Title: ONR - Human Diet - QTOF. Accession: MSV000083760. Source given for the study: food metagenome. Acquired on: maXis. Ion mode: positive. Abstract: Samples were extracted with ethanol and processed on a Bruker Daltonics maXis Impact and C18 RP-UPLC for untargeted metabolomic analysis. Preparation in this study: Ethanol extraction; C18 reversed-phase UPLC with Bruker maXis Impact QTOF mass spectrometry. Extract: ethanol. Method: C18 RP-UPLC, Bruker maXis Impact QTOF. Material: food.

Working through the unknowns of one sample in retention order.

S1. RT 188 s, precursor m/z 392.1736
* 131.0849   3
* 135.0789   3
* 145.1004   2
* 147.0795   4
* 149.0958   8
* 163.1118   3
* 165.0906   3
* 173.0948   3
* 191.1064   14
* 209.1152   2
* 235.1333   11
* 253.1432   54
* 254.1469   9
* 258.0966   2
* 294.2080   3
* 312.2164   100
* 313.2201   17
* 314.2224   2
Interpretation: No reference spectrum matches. Tentative formulas, best first: C17H30NO7S+ (72% of fragment height). Mass differences fit SO3 to 312.2164.

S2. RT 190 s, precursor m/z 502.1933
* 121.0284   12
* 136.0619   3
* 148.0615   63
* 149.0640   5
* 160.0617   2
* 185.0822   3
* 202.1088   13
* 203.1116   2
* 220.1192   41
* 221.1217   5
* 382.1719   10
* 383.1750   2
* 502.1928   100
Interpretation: Tentative composition C23H28N5O8+.
Assigned peaks: m/z 502.1928 precursor | m/z 382.1719 C16H24N5O6+ | m/z 220.1192 C10H14N5O+ | m/z 202.1088 C10H12N5+ | m/z 148.0615 C6H6N5+ | m/z 136.0619 C5H6N5+ | m/z 121.0284 C7H5O2+

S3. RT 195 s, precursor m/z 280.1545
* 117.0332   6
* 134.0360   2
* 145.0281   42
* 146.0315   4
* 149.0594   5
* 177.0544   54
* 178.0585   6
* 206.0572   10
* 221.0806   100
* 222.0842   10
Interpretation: [M]+ of C15H22NO4, probably Feruloylcholine, COc1cc(C=CC(=O)OCC[N+](C)(C)C)ccc1O. Likely class: Cinnamic acids and derivatives.
Assigned peaks: m/z 221.0806 C12H13O4+ (C3H9N lost) | m/z 206.0572 C11H10O4+• | m/z 177.0544 C10H9O3+ feruloyl acylium | m/z 149.0594 C9H9O2+ | m/z 145.0281 C9H5O2+ | m/z 117.0332 C8H5O+
Chance of each structure for C15H22NO4 [M]+: 0.77 Feruloylcholine, COc1cc(C=CC(=O)OCC[N+](C)(C)C)ccc1O | 0.05 COc1ccc(C=CC(=O)OCC[N+](C)(C)C)cc1O | 0.18 other

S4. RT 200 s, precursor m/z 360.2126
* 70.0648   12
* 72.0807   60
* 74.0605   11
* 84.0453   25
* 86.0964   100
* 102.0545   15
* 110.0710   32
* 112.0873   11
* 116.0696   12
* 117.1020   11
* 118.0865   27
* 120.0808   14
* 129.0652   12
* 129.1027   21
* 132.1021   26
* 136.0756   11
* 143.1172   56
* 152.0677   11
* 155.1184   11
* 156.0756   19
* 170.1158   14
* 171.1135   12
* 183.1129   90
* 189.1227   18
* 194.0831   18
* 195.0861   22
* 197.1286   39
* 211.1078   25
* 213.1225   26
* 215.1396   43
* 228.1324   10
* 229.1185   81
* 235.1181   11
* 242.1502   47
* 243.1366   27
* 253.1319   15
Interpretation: Ion C16H30N3O6+, likely [M+H]+ of C16H29N3O6; structure open.
Assigned peaks: m/z 253.1319 C13H19NO4+• | m/z 243.1366 C14H17N3O+• | m/z 242.1502 C11H20N3O3+ | m/z 235.1181 C10H19O6+ | m/z 229.1185 C10H17N2O4+ | m/z 215.1396 C10H19N2O3+ | m/z 213.1225 C10H17N2O3+ | m/z 211.1078 C10H15N2O3+ | m/z 197.1286 C10H17N2O2+ | m/z 195.0861 C7H15O6+ | m/z 194.0831 C13H10N2+• | m/z 189.1227 C8H17N2O3+ | m/z 183.1129 C9H15N2O2+ | m/z 171.1135 C8H15N2O2+ | m/z 155.1184 C8H15N2O+ | m/z 143.1172 C7H15N2O+ | m/z 136.0756 C8H10NO+ | m/z 132.1021 C6H14NO2+ | m/z 129.1027 C6H13N2O+ | m/z 129.0652 C5H9N2O2+ | m/z 120.0808 C8H10N+ | m/z 118.0865 C5H12NO2+ | m/z 117.1020 C5H13N2O+ | m/z 116.0696 C5H10NO2+ | m/z 112.0873 C5H10N3+ | m/z 110.0710 C5H8N3+ | m/z 102.0545 C4H8NO2+ | m/z 86.0964 C5H12N+ | m/z 84.0453 C4H6NO+ | m/z 74.0605 C3H8NO+ | m/z 72.0807 C4H10N+ | m/z 70.0648 C4H8N+

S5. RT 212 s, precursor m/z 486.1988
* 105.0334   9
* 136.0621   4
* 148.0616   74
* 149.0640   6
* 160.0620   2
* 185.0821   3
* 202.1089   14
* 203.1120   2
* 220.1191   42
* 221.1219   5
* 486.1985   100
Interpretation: Tentative composition C23H28N5O7+.
Assigned peaks: m/z 486.1985 precursor | m/z 220.1191 C10H14N5O+ | m/z 202.1089 C10H12N5+ | m/z 148.0616 C6H6N5+ | m/z 136.0621 C5H6N5+ | m/z 105.0334 C7H5O+

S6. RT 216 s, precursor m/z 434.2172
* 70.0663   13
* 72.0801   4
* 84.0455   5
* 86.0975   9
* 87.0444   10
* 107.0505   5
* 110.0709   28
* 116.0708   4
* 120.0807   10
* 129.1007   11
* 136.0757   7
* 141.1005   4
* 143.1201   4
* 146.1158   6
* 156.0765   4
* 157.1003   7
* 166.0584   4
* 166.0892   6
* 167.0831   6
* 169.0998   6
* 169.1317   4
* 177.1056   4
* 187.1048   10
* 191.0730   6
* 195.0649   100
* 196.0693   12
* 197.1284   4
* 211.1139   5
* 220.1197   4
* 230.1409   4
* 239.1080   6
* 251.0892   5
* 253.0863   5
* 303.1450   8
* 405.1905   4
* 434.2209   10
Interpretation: Tentative composition C23H32NO7+.
Assigned peaks: m/z 434.2209 precursor | m/z 303.1450 C14H23O7+ | m/z 195.0649 C10H11O4+ | m/z 157.1003 C12H13+ | m/z 136.0757 C8H10NO+ | m/z 120.0807 C8H10N+ | m/z 87.0444 C4H7O2+ | m/z 72.0801 C4H10N+
Chance of each structure for C23H31NO7 [M+H]+: 0.05 COc1cc(C(=O)OC(c2ccc(O)cc2)C(C)NCCCCO)cc(OC)c1OC | 0.05 COc1ccc(C(O)C(C)NCCCOC(=O)c2cc(OC)c(OC)c(OC)c2)cc1 | 0.04 COc1cc(C(=O)OCCCCNC(C)C(O)c2ccc(O)cc2)cc(OC)c1OC | 0.86 other

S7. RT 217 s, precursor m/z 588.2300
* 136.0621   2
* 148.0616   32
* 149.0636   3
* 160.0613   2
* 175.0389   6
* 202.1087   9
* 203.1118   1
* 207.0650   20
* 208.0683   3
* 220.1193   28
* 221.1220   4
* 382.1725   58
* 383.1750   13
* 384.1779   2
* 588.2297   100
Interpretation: Tentative composition C27H34N5O10+.
Assigned peaks: m/z 588.2297 precursor | m/z 382.1725 C16H24N5O6+ | m/z 220.1193 C10H14N5O+ | m/z 207.0650 C11H11O4+ | m/z 202.1087 C10H12N5+ | m/z 175.0389 C10H7O3+ | m/z 148.0616 C6H6N5+
Chance of each structure for C27H33N5O10 [M+H]+: 0.10 COc1cc(C=CC(=O)OCC2OC(OCC(C)=CCNc3ncnc4nc[nH]c34)C(O)C(O)C2O)cc(OC)c1O (in silico) | 0.90 other

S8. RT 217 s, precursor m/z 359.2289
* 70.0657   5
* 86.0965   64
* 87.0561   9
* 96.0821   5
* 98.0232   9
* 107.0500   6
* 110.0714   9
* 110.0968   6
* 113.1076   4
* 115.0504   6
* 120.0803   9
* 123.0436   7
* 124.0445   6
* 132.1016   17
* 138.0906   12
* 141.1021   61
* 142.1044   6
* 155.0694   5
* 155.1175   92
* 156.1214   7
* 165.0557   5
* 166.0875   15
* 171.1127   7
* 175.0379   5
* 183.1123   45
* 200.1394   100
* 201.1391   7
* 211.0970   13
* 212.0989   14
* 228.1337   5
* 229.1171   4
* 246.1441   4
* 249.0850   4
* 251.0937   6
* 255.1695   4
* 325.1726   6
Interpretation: Ion C16H31N4O5+, likely [M+H]+ of C16H30N4O5; structure open. Likely class: Polypeptides.
Assigned peaks: m/z 255.1695 C13H23N2O3+ | m/z 246.1441 C10H20N3O4+ | m/z 229.1171 C10H17N2O4+ | m/z 228.1337 C10H18N3O3+ | m/z 211.0970 C11H15O4+ | m/z 201.1391 C13H17N2+ | m/z 200.1394 C9H18N3O2+ | m/z 183.1123 C9H15N2O2+ | m/z 175.0379 C10H7O3+ | m/z 171.1127 C8H15N2O2+ | m/z 155.1175 C8H15N2O+ | m/z 155.0694 C8H11O3+ | m/z 141.1021 C7H13N2O+ | m/z 138.0906 C8H12NO+ | m/z 132.1016 C6H14NO2+ | m/z 123.0436 C7H7O2+ | m/z 120.0803 C8H10N+ | m/z 115.0504 C4H7N2O2+ | m/z 113.1076 C6H13N2+ | m/z 110.0968 C7H12N+ | m/z 110.0714 C5H8N3+ | m/z 98.0232 C4H4NO2+ | m/z 87.0561 C3H7N2O+ | m/z 86.0965 C5H12N+ | m/z 70.0657 C4H8N+
Chance of each structure for C16H30N4O5 [M+H]+: 0.30 Asn-Leu-Leu, CC(C)CC(NC(=O)C(CC(C)C)NC(=O)C(N)CC(N)=O)C(=O)O | 0.70 other

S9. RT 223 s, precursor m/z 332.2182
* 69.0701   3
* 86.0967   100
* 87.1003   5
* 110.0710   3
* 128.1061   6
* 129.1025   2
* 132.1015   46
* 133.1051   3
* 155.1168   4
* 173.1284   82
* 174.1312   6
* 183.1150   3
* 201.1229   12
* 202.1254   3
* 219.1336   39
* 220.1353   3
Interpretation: Tentatively Leu-Ser-Ile, CCC(C)C(NC(=O)C(CO)NC(=O)C(N)CC(C)C)C(=O)O or a related isomer (C15H29N3O5, [M+H]+).
Assigned peaks: m/z 219.1336 C9H19N2O4+ | m/z 201.1229 C9H17N2O3+ | m/z 173.1284 C8H17N2O2+ | m/z 132.1015 C6H14NO2+ | m/z 128.1061 C7H14NO+ | m/z 86.0967 C5H12N+
Chance of each structure for C15H29N3O5 [M+H]+: 0.11 Ile-Ser-Ile, CCC(C)C(N)C(=O)NC(CO)C(=O)NC(C(=O)O)C(C)CC | 0.06 Leu-Ser-Leu, CC(C)CC(N)C(=O)NC(CO)C(=O)NC(CC(C)C)C(=O)O | 0.04 Ile-Ser-Leu, CCC(C)C(N)C(=O)NC(CO)C(=O)NC(CC(C)C)C(=O)O | 0.04 Leu-Ser-Ile, CCC(C)C(NC(=O)C(CO)NC(=O)C(N)CC(C)C)C(=O)O | 0.75 other

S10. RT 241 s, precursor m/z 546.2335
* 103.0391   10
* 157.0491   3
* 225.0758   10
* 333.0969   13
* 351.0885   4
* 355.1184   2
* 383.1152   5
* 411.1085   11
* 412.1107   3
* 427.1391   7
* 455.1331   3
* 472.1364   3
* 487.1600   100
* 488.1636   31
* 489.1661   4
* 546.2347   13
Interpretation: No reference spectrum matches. Formula: undetermined. Mass differences fit C3H9N to 487.1600. Small ions: 103.0391 C4H7O3+.

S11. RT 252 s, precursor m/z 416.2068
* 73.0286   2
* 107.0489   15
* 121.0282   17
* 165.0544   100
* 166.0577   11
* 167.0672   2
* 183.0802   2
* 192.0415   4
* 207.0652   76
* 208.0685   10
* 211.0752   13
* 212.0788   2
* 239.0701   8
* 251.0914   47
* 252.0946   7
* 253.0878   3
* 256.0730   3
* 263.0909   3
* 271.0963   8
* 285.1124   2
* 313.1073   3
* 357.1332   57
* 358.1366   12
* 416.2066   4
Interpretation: Tentative composition C23H30NO6+.
Assigned peaks: m/z 416.2066 precursor | m/z 357.1332 C20H21O6+ (C3H9N lost) | m/z 271.0963 C16H15O4+ | m/z 251.0914 C13H15O5+ | m/z 239.0701 C15H11O3+ | m/z 211.0752 C14H11O2+ | m/z 207.0652 C11H11O4+ | m/z 165.0544 C9H9O3+ | m/z 121.0282 C7H5O2+ | m/z 107.0489 C7H7O+

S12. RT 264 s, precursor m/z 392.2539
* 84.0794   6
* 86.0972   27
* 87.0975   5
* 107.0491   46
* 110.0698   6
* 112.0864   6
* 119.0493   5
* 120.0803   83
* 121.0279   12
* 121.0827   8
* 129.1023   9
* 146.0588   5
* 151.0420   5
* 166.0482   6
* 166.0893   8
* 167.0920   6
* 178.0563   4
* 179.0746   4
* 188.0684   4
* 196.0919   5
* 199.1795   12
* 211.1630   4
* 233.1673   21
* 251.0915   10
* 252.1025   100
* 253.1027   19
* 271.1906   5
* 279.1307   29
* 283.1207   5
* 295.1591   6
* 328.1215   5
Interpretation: Ion C21H34N3O4+, likely [M+H]+ of C21H33N3O4; structure open.
Assigned peaks: m/z 271.1906 C15H27O4+ | m/z 199.1795 C11H23N2O+ | m/z 129.1023 C6H13N2O+ | m/z 121.0279 C7H5O2+ | m/z 120.0803 C8H10N+ | m/z 119.0493 C8H7O+ | m/z 112.0864 C5H10N3+ | m/z 107.0491 C7H7O+ | m/z 86.0972 C5H12N+

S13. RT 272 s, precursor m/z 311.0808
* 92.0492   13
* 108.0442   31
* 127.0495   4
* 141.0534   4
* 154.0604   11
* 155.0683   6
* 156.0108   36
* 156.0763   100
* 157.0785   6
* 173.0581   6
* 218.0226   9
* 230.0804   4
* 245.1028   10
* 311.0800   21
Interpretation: [M+H]+ of C12H14N4O4S, probably Sulfadimethoxine, COc1cc(NS(=O)(=O)c2ccc(N)cc2)nc(OC)n1. Likely class: Benzene and substituted derivatives.
Assigned peaks: m/z 311.0800 precursor | m/z 245.1028 C12H13N4O2+ (H2O2S lost) | m/z 218.0226 C6H8N3O4S+ (C6H7N lost) | m/z 156.0763 C6H10N3O2+ | m/z 156.0108 C6H6NO2S+ | m/z 154.0604 C6H8N3O2+ | m/z 108.0442 C6H6NO+ | m/z 92.0492 C6H6N+
Chance of each structure for C12H14N4O4S [M+H]+: 0.79 Sulfadimethoxine, COc1cc(NS(=O)(=O)c2ccc(N)cc2)nc(OC)n1 | 0.09 sulphamoprine, COc1cc(OC)nc(NS(=O)(=O)c2ccc(N)cc2)n1 | 0.05 Sulfadoxine, COc1ncnc(NS(=O)(=O)c2ccc(N)cc2)c1OC | 0.07 other

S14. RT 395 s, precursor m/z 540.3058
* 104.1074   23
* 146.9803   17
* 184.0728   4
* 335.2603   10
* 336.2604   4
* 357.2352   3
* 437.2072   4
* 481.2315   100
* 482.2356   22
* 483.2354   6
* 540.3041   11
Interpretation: Ion C26H48NNaO7P+, likely [M+Na]+ of C26H48NO7P; structure open.
Assigned peaks: m/z 540.3041 precursor | m/z 481.2315 C23H39NaO7P+ (C3H9N lost) | m/z 335.2603 C24H33N+• | m/z 104.1074 C5H14NO+

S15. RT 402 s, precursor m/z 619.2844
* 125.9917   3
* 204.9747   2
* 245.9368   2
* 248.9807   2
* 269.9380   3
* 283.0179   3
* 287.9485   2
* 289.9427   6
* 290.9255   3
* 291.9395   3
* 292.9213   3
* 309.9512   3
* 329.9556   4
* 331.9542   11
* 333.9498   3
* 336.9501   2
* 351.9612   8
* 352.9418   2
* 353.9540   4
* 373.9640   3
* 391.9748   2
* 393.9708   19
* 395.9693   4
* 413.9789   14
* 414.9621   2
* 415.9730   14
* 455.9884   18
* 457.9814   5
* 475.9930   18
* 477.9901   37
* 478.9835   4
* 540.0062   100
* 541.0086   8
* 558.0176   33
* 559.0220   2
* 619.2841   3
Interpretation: Composition C27H49NaO12P+; not identified further. This scan alone may not settle the call. Much of the strong signal is not assigned to this ion.

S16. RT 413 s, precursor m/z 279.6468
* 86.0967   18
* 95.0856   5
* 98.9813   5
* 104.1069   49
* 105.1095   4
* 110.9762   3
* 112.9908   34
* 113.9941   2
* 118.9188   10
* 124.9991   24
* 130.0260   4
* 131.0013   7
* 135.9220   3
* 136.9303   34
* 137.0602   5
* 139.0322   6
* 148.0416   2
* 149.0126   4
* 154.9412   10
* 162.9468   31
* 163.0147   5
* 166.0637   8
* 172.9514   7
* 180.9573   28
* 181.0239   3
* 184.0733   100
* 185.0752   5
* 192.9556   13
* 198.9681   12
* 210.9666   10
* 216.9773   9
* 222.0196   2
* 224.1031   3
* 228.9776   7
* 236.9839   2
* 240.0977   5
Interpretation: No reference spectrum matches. Formula: undetermined.
